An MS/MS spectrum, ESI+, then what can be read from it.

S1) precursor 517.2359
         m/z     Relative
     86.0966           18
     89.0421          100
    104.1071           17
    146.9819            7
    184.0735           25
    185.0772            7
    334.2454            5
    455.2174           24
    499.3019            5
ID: Fragments with one fitting formula: 104.1071 C5H14NO+, 86.0966 C5H12N+. Possible markers: 104.1071 (choline). Formula: undetermined. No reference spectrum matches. RT 576 s.

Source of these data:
Source: Pseudo-nitzschia delicatissima
Mass spectrometer: Q-Exactive
Extract: unfiltered
Material: culture dissolved organic matter
Data set: Pseudonitzschia Metabolomes
Tags: Pseudonitzschia, DOM, Non-targted metabolomics
